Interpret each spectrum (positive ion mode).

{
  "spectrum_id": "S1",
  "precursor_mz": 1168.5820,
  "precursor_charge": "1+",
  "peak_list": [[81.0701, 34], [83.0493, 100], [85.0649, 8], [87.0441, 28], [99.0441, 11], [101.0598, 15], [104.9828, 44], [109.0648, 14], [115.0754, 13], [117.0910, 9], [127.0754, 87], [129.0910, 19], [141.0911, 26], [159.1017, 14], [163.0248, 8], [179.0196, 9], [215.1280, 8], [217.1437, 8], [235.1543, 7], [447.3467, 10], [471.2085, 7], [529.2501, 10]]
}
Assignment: Small ions: 159.1017 C8H15O3+, 141.0911 C8H13O2+, 129.0910 C7H13O2+, 127.0754 C7H11O2+, 117.0910 C6H13O2+, 115.0754 C6H11O2+, 109.0648 C7H9O+, 101.0598 C5H9O2+, 99.0441 C5H7O2+, 87.0441 C4H7O2+, 85.0649 C5H9O+, 83.0493 C5H7O+, 81.0701 C6H9+. RT 542 s.

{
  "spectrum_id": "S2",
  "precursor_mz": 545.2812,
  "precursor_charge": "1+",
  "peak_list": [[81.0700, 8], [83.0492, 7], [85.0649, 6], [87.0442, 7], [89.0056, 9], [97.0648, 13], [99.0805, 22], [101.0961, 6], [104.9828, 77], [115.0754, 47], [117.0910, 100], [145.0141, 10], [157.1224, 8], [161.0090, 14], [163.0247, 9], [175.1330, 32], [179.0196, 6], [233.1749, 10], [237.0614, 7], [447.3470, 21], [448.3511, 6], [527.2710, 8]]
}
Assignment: Small ions: 157.1224 C9H17O2+, 145.0141 C5H5O5+, 117.0910 C6H13O2+, 115.0754 C6H11O2+, 101.0961 C6H13O+, 99.0805 C6H11O+, 97.0648 C6H9O+, 87.0442 C4H7O2+, 85.0649 C5H9O+, 83.0492 C5H7O+, 81.0700 C6H9+. RT 543 s.

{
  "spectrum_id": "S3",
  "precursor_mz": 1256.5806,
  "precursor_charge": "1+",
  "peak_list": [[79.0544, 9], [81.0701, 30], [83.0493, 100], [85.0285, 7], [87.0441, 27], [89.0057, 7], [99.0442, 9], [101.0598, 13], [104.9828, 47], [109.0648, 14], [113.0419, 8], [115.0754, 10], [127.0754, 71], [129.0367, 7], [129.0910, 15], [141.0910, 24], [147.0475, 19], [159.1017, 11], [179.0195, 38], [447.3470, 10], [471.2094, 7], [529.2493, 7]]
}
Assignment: Small ions: 159.1017 C8H15O3+, 141.0910 C8H13O2+, 127.0754 C7H11O2+, 115.0754 C6H11O2+, 109.0648 C7H9O+, 101.0598 C5H9O2+, 99.0442 C5H7O2+, 87.0441 C4H7O2+, 85.0285 C4H5O2+, 83.0493 C5H7O+, 81.0701 C6H9+, 79.0544 C6H7+. RT 543 s.

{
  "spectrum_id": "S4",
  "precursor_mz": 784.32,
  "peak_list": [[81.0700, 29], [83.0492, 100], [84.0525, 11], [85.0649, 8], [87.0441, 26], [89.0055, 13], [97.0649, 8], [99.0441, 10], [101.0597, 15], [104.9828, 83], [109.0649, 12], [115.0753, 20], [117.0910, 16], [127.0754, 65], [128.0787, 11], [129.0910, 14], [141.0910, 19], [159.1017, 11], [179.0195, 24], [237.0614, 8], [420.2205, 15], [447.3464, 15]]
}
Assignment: Small ions: 159.1017 C8H15O3+, 141.0910 C8H13O2+, 129.0910 C7H13O2+, 127.0754 C7H11O2+, 115.0753 C6H11O2+, 109.0649 C7H9O+, 101.0597 C5H9O2+, 99.0441 C5H7O2+, 97.0649 C6H9O+, 87.0441 C4H7O2+, 85.0649 C5H9O+, 83.0492 C5H7O+, 81.0700 C6H9+. RT 543 s.

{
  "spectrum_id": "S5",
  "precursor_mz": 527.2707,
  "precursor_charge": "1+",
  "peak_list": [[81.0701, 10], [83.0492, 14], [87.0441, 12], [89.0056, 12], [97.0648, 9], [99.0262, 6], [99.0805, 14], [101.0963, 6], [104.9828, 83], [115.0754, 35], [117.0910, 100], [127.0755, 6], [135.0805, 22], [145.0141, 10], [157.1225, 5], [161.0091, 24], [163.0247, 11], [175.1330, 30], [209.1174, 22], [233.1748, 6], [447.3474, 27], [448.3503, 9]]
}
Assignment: Small ions: 157.1225 C9H17O2+, 135.0805 C9H11O+, 127.0755 C7H11O2+, 117.0910 C6H13O2+, 115.0754 C6H11O2+, 101.0963 C6H13O+, 99.0805 C6H11O+, 97.0648 C6H9O+, 87.0441 C4H7O2+, 83.0492 C5H7O+, 81.0701 C6H9+. RT 544 s.

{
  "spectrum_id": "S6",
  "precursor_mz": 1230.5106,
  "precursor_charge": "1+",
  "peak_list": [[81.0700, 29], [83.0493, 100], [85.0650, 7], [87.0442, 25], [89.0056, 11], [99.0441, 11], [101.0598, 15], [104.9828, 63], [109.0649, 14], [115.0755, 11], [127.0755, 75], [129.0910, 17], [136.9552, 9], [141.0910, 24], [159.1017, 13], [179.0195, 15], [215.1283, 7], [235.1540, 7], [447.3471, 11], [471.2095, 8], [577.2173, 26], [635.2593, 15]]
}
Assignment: Small ions: 159.1017 C8H15O3+, 141.0910 C8H13O2+, 129.0910 C7H13O2+, 127.0755 C7H11O2+, 115.0755 C6H11O2+, 109.0649 C7H9O+, 101.0598 C5H9O2+, 99.0441 C5H7O2+, 87.0442 C4H7O2+, 85.0650 C5H9O+, 83.0493 C5H7O+, 81.0700 C6H9+. RT 544 s.

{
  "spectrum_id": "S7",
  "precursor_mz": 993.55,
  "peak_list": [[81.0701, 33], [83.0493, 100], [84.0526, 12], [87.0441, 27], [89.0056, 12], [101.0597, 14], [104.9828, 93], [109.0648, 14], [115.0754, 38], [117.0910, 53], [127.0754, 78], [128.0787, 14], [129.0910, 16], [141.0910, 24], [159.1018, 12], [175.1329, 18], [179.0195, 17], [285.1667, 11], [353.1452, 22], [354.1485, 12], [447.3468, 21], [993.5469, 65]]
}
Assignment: Small ions: 159.1018 C8H15O3+, 141.0910 C8H13O2+, 129.0910 C7H13O2+, 127.0754 C7H11O2+, 117.0910 C6H13O2+, 115.0754 C6H11O2+, 109.0648 C7H9O+, 101.0597 C5H9O2+, 87.0441 C4H7O2+, 83.0493 C5H7O+, 81.0701 C6H9+. RT 546 s.

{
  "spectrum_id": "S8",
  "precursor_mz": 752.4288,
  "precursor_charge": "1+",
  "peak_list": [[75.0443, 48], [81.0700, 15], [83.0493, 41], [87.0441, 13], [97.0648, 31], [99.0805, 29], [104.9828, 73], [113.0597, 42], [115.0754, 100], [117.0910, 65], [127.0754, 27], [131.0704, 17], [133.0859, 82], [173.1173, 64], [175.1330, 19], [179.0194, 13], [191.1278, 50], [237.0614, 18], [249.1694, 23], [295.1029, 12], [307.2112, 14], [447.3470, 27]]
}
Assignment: Small ions: 173.1173 C9H17O3+, 133.0859 C6H13O3+, 131.0704 C6H11O3+, 127.0754 C7H11O2+, 117.0910 C6H13O2+, 115.0754 C6H11O2+, 113.0597 C6H9O2+, 99.0805 C6H11O+, 97.0648 C6H9O+, 87.0441 C4H7O2+, 83.0493 C5H7O+, 81.0700 C6H9+, 75.0443 C3H7O2+. Often a marker: 133.0859 (polyethylene glycol unit); isomers are possible. RT 549 s.

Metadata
Source given for the study: environmental samples
Mass spectrometer: Q Exactive
Study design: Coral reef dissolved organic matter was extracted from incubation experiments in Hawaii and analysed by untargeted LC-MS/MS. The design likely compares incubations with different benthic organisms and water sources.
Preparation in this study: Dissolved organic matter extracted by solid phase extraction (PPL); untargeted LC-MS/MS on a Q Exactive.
Run details: material: coral reef dissolved organic matter (PPL extract); setting: coral reef incubation experiment; extract: solid phase extraction PPL
Project: Coral reef DOM - REACTOME Hawaii 2017
